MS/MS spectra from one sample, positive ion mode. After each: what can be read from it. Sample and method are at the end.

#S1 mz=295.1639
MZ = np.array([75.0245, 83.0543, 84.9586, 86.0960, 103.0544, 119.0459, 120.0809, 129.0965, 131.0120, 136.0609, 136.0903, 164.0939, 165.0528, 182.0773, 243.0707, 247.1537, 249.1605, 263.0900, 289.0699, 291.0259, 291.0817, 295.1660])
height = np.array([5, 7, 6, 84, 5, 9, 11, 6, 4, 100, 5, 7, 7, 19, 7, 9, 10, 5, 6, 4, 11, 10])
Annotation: [M+H]+ of C15H22N2O4; probably H-Leu-Tyr-OH, CC(C)CC(N)C(=O)NC(Cc1ccc(O)cc1)C(=O)O or a near isomer. (p = 0.75). tR 60 s.
Fragment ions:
- 86.0960: C5H12N+
- 103.0544: C8H7+
- 119.0459: C3H7N2O3+
- 120.0809: C8H10N+
- 136.0609: C4H10NO4+
- 165.0528: C9H9O3+
- 249.1605: C14H21N2O2+ (loss of CH2O2)
- 295.1660: C15H23N2O4+ (precursor)
Possible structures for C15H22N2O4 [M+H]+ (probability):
- H-Leu-Tyr-OH, CC(C)CC(N)C(=O)NC(Cc1ccc(O)cc1)C(=O)O (24%)
- Ile-Tyr, CCC(C)C(N)C(=O)NC(Cc1ccc(O)cc1)C(=O)O (13%)
- something else (63%)

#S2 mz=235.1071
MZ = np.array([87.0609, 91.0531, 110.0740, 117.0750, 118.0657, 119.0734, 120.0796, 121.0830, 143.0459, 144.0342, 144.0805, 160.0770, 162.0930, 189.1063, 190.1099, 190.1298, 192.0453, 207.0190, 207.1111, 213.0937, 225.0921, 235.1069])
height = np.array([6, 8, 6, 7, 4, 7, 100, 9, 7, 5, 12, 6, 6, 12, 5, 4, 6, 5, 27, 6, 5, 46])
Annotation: [M+H]+ of C12H14N2O3; a weak lead is CYCLO(-PHE-SER), O=C1NC(Cc2ccccc2)C(=O)NC1CO or something close to it. Likely class: Carboxylic acids and derivatives. (p = 0.68). tR 60 s.
Fragment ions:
- 91.0531: C7H7+
- 118.0657: C8H8N+
- 120.0796: C8H10N+
- 143.0459: C5H7N2O3+ (loss of C7H8)
- 144.0805: C10H10N+ (loss of C2H5NO3)
- 207.1111: C11H15N2O2+ (loss of CO)
- 235.1069: C12H15N2O3+ (precursor)
Possible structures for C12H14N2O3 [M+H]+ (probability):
- CYCLO(-PHE-SER), O=C1NC(Cc2ccccc2)C(=O)NC1CO (68%)
- something else (32%)

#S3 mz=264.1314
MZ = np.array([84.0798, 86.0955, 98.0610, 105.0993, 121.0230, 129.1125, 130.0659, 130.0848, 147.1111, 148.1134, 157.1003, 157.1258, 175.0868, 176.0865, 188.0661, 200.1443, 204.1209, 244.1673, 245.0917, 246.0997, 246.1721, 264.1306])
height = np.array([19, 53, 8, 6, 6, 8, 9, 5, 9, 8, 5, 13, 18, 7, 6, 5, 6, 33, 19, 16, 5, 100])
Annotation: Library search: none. No confident formula. Small ions: 147.1111 C6H15N2O2+, 98.0610 C5H8NO+, 86.0955 C5H12N+, 84.0798 C5H10N+. Commonly read as 86.0955 (leucine or isoleucine immonium), 84.0798 (lysine or pipecolate immonium), though other structures fit. tR 63 s.

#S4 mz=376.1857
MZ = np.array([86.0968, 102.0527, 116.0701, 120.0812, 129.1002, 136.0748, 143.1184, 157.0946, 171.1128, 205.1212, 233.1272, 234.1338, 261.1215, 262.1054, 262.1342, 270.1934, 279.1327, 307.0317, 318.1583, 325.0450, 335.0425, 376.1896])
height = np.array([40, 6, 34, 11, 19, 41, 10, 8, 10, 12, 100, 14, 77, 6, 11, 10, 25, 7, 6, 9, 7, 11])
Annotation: [M+H]+ of C19H25N3O5; a weak lead is Pro-Tyr-Pro, O=C(NC(Cc1ccc(O)cc1)C(=O)N1CCCC1C(=O)O)C1CCCN1 or something close to it. (p = 0.51). tR 64 s.
Fragment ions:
- 86.0968: C5H12N+
- 116.0701: C5H10NO2+
- 120.0812: C8H10N+
- 129.1002: C6H13N2O+
- 136.0748: C8H10NO+
- 143.1184: C7H15N2O+
- 171.1128: C8H15N2O2+
- 205.1212: C13H17O2+
- 233.1272: C13H17N2O2+
- 234.1338: C10H20NO5+
- 261.1215: C14H17N2O3+
- 262.1054: C14H16NO4+
- 262.1342: C17H16N3+
- 270.1934: C17H24N3+
- 279.1327: C14H19N2O4+ (loss of C5H7NO)
Possible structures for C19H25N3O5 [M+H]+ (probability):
- Pro-Tyr-Pro, O=C(NC(Cc1ccc(O)cc1)C(=O)N1CCCC1C(=O)O)C1CCCN1 (17%)
- something else (83%)

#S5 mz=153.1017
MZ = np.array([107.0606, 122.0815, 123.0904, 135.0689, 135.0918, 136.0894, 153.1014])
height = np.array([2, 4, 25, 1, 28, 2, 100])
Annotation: Ion C8H13N2O+, likely [M+H]+ of C8H12N2O; structure open. A better scan would help confirm this. (p = 0.93). tR 65 s.
Fragment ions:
- 107.0606: C6H7N2+ (loss of C2H6O)
- 123.0904: C7H11N2+ (loss of CH2O)
- 135.0918: C8H11N2+ (loss of H2O)
- 153.1014: C8H13N2O+ (precursor)
Possible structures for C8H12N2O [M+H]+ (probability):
- 2-(3,6-dimethylpyrazin-2-yl)ethanol, Cc1cnc(C)c(CCO)n1 (18%)
- Cc1cnc(CCO)c(C)n1 (in silico) (5%)
- 2-(5,6-dimethylpyrazin-2-yl)ethanol, Cc1ncc(CCO)nc1C (3%)
- something else (74%)

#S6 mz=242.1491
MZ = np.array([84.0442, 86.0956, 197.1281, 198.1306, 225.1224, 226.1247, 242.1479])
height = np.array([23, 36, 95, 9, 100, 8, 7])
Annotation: [M+H]+ of C11H19N3O3; a weak lead is CC(C)CC1NC(=O)C(CCC(N)=O)NC1=O or something close to it. Likely class: Carboxylic acids and derivatives. (p = 0.62). tR 67 s.
Fragment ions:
- 84.0442: C4H6NO+
- 86.0956: C5H12N+
- 197.1281: C10H17N2O2+ (loss of CH3NO)
- 225.1224: C11H17N2O3+ (loss of NH3)
- 242.1479: C11H20N3O3+ (precursor)
Possible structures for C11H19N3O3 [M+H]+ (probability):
- CC(C)CC1NC(=O)C(CCC(N)=O)NC1=O (62%)
- 3-(5-butan-2-yl-3,6-dioxopiperazin-2-yl)propanamide, CCC(C)C1NC(=O)C(CCC(N)=O)NC1=O (in silico) (3%)
- something else (35%)

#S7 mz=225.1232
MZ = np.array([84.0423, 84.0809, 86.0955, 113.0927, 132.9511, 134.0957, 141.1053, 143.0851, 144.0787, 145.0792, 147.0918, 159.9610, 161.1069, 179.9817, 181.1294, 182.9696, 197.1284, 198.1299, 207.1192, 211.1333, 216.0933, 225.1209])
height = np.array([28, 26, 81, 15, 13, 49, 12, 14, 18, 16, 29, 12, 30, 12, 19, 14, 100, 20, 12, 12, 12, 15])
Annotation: Ion formula probably C11H17N2O3+. (p = 0.78). tR 67 s.
Fragment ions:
- 84.0809: C5H10N+
- 86.0955: C5H12N+
- 134.0957: C9H12N+ (loss of C2H5NO3)
- 144.0787: C10H10N+ (loss of CH7NO3)
- 147.0918: C9H11N2+ (loss of C2H6O3)
- 161.1069: C10H13N2+ (loss of CH2O2 + H2O)
- 197.1284: C10H17N2O2+ (loss of CO)
- 225.1209: C11H17N2O3+ (precursor)
Possible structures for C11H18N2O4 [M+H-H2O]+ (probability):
- Pyroglutamylleucine, CC(C)CC(NC(=O)C1CCC(=O)N1)C(=O)O (9%)
- PyroglutamylIsoleucine, CCC(C)C(NC(=O)C1CCC(=O)N1)C(=O)O (3%)
- something else (88%)

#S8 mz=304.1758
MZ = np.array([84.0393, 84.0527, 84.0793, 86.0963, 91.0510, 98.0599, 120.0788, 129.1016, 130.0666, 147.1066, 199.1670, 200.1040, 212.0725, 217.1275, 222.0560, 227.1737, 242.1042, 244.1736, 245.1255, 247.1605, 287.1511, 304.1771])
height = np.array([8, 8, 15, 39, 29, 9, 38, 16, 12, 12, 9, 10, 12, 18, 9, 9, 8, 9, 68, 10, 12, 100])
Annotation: [M+H]+ of C15H21N5O2; a weak lead is N=C(N)NCCCC1NC(=O)C(Cc2ccccc2)NC1=O or something close to it. A better scan would help confirm this. (p = 0.65). tR 68 s.
Fragment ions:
- 84.0793: C5H10N+
- 86.0963: C5H12N+
- 91.0510: C2H7N2O2+
- 98.0599: C5H8NO+
- 120.0788: C8H10N+
- 129.1016: C6H13N2O+
- 287.1511: C15H19N4O2+ (loss of NH3)
- 304.1771: C15H22N5O2+ (precursor)
Possible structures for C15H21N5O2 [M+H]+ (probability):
- N=C(N)NCCCC1NC(=O)C(Cc2ccccc2)NC1=O (65%)
- something else (35%)

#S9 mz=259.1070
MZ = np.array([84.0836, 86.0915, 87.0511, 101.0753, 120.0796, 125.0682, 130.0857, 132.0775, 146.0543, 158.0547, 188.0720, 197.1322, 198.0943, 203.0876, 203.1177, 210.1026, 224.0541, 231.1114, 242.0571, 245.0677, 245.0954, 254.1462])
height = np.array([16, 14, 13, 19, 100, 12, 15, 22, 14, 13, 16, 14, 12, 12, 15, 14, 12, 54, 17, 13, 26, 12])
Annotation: Ion formula probably C14H15N2O3+. A better scan would help confirm this. Some main peaks are unassigned, so the spectrum may be mixed. tR 72 s.

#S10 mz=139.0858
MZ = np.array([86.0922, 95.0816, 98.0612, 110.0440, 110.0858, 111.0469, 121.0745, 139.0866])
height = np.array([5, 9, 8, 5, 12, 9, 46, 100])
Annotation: Ion C7H11N2O+, likely [M+H]+ of C7H10N2O; structure open. A better scan would help confirm this. (p = 0.87). tR 74 s.
Fragment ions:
- 98.0612: C5H8NO+ (loss of C2H3N)
- 121.0745: C7H9N2+ (loss of H2O)
- 139.0866: C7H11N2O+ (precursor)
Possible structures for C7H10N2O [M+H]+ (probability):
- 2-(3-methylpyrazin-2-yl)ethanol, Cc1nccnc1CCO (27%)
- 2-(6-methylpyrazin-2-yl)ethanol, Cc1cncc(CCO)n1 (19%)
- 2-(5-methylpyrazin-2-yl)ethanol, Cc1cnc(CCO)cn1 (4%)
- 3-(2-methyl-1H-imidazol-5-yl)prop-2-en-1-ol, Cc1ncc(C=CCO)[nH]1 (3%)
- something else (47%)

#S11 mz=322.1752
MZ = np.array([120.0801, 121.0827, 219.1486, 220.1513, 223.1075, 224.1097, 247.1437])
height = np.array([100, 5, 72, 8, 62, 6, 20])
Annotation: [M+H]+ of C16H23N3O4; probably Val-Phe-Gly, CC(C)C(N)C(=O)NC(Cc1ccccc1)C(=O)NCC(=O)O or a near isomer. (p = 0.79). tR 75 s.
Fragment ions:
- 120.0801: C8H10N+
- 219.1486: C13H19N2O+
- 223.1075: C11H15N2O3+ (loss of C5H9NO)
- 247.1437: C14H19N2O2+ (loss of C2H5NO2)
Possible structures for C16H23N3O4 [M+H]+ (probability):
- Val-Phe-Gly, CC(C)C(N)C(=O)NC(Cc1ccccc1)C(=O)NCC(=O)O (79%)
- something else (21%)

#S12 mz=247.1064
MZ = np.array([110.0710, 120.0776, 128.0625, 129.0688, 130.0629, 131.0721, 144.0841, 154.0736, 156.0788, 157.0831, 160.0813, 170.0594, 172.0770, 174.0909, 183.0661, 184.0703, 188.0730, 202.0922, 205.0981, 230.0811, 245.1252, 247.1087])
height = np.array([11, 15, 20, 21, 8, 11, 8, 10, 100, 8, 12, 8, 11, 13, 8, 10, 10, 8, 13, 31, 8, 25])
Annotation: Ion formula probably C13H15N2O3+. (p = 0.59). tR 79 s.
Fragment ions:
- 129.0688: C10H9+
- 130.0629: C9H8N+
- 156.0788: C11H10N+ (loss of C2H5NO3)
- 170.0594: C11H8NO+ (loss of C2H7NO2)
- 174.0909: C11H12NO+ (loss of C2H3NO2)
- 205.0981: C11H13N2O2+ (loss of C2H2O)
- 230.0811: C13H12NO3+ (loss of NH3)
- 247.1087: C13H15N2O3+ (precursor)

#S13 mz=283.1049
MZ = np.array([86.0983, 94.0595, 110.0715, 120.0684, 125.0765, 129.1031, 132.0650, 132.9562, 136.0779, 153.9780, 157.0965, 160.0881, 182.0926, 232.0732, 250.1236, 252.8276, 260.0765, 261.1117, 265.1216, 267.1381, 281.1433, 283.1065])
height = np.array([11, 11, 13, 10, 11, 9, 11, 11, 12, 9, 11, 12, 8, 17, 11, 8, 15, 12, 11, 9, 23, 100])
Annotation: Composition C14H16N2NaO3+; not identified further. Another ion of the same compound would help confirm this. tR 79 s.

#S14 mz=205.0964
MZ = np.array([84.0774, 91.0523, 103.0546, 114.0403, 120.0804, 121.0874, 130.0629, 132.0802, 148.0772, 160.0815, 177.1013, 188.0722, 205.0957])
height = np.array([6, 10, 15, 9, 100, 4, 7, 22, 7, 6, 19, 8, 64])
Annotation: [M+H]+ of C11H12N2O2; a weak lead is O=C1CNC(=O)C(Cc2ccccc2)N1 or something close to it. (p = 0.54). tR 82 s.
Fragment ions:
- 91.0523: C7H7+
- 103.0546: C8H7+
- 120.0804: C8H10N+ (loss of C3H3NO2)
- 130.0629: C9H8N+ (loss of C2H5NO2)
- 132.0802: C9H10N+ (loss of C2H3NO2)
- 177.1013: C10H13N2O+ (loss of CO)
- 205.0957: C11H13N2O2+ (precursor)
Possible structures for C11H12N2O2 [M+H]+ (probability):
- O=C1CNC(=O)C(Cc2ccccc2)N1 (54%)
- something else (46%)

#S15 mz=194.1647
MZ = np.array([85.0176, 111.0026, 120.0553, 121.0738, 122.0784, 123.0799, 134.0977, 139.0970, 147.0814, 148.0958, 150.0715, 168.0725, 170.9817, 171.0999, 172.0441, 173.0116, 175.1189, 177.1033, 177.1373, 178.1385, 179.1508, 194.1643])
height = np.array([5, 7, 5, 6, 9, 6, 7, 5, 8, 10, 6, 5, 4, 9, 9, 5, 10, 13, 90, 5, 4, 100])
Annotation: Ion C11H20N3+, likely [M+H]+ of C11H19N3; structure open. A better scan would help confirm this. (p = 0.87). tR 83 s.
Fragment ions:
- 121.0738: C7H9N2+ (loss of C4H11N)
- 177.1373: C11H17N2+ (loss of NH3)
- 194.1643: C11H20N3+ (precursor)

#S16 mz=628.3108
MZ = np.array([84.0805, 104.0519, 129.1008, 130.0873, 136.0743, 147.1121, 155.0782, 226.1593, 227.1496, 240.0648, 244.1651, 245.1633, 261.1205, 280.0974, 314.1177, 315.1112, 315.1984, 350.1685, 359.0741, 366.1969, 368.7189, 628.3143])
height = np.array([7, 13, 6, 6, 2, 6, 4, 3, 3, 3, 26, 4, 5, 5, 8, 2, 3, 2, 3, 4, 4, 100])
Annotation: Ion C27H46N7O8S+, likely [M+H]+ of C27H45N7O8S; structure open. A better scan would help confirm this. (p = 0.90). tR 86 s.
Fragment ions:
- 84.0805: C5H10N+
- 104.0519: C4H10NS+
- 129.1008: C6H13N2O+
- 136.0743: C8H10NO+
- 147.1121: C6H15N2O2+
- 227.1496: C10H19N4O2+
- 244.1651: C11H22N3O3+
- 245.1633: C15H21N2O+
- 628.3143: C27H46N7O8S+ (precursor)
Possible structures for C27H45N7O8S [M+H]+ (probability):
- CSCCC(NC(=O)C(C)NC(=O)C1CCC(=O)N1)C(=O)NC(C)C(=O)N1CCCC1C(=O)NC(CCCCN)C(=O)O (in silico) (18%)
- something else (82%)

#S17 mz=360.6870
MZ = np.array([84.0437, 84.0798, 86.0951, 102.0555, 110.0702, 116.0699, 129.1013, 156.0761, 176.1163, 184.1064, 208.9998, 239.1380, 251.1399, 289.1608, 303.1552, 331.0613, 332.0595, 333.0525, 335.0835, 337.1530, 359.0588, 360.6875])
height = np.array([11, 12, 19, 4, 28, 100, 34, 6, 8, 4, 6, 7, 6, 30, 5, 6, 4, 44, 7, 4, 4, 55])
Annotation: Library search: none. No confident formula. Small ions: 116.0699 C5H10NO2+, 86.0951 C5H12N+, 84.0798 C5H10N+. Commonly read as 86.0951 (leucine or isoleucine immonium), though other structures fit. tR 87 s.

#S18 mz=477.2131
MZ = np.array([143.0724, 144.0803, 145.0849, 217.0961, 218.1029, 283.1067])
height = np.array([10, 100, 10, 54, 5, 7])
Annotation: Ion formula probably C26H29N4O5+. (p = 0.67). tR 88 s.
Fragment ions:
- 144.0803: C10H10N+
- 217.0961: C12H13N2O2+
- 218.1029: C9H16NO5+
- 283.1067: C16H15N2O3+

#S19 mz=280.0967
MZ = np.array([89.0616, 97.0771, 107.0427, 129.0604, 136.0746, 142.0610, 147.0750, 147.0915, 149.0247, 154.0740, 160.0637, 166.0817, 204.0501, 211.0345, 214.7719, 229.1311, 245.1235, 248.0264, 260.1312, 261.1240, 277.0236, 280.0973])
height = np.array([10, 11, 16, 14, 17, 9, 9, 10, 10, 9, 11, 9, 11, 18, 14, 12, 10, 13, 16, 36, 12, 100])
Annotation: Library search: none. No confident formula. Small ions: 97.0771 C5H9N2+. tR 88 s.

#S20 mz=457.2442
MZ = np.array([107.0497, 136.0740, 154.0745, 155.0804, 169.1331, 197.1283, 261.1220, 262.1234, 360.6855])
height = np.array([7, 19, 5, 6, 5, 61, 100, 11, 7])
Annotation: [M+H]+ of C24H32N4O5; a weak lead is Mabetailiamide, CC(C)C1NC(=O)C2CCCN2C(=O)C(Cc2ccc(O)cc2)NC(=O)C2CCCN2C1=O or something close to it. (p = 0.58). tR 89 s.
Fragment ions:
- 107.0497: C7H7O+
- 136.0740: C8H10NO+
- 155.0804: C7H11N2O2+
- 169.1331: C9H17N2O+
- 197.1283: C10H17N2O2+
- 261.1220: C14H17N2O3+
Possible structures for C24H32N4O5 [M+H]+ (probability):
- Mabetailiamide, CC(C)C1NC(=O)C2CCCN2C(=O)C(Cc2ccc(O)cc2)NC(=O)C2CCCN2C1=O (58%)
- something else (42%)

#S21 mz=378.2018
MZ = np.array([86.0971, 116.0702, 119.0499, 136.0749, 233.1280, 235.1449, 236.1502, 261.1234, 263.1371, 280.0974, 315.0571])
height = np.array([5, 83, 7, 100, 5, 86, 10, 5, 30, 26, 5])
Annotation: [M+H]+ of C19H27N3O5; a weak lead is Tyr-Val-Pro, CC(C)C(NC(=O)C(N)Cc1ccc(O)cc1)C(=O)N1CCCC1C(=O)O or something close to it. Likely class: Carboxylic acids and derivatives. (p = 0.69). tR 92 s.
Fragment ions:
- 86.0971: C5H12N+
- 116.0702: C5H10NO2+
- 119.0499: C8H7O+
- 136.0749: C8H10NO+
- 233.1280: C13H17N2O2+
- 261.1234: C14H17N2O3+
- 263.1371: C14H19N2O3+
Possible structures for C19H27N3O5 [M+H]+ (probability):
- Tyr-Val-Pro, CC(C)C(NC(=O)C(N)Cc1ccc(O)cc1)C(=O)N1CCCC1C(=O)O (69%)
- Val-Tyr-Pro, CC(C)C(N)C(=O)NC(Cc1ccc(O)cc1)C(=O)N1CCCC1C(=O)O (12%)
- something else (19%)

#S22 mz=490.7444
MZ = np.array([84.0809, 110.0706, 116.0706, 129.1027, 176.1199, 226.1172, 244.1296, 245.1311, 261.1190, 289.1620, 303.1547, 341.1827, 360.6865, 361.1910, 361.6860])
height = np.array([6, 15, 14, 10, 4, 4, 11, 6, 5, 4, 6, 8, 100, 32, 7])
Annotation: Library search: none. No confident formula. Small ions: 116.0706 C5H10NO2+, 84.0809 C5H10N+. tR 93 s.

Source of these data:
Source given for the study: Escherichia coli
Acquired on: maXis 4G
Medium: tryptic soy broth
Material: culture supernatant
Extract: solid-phase extraction, methanol eluate
Study: AMG Bloom Attack
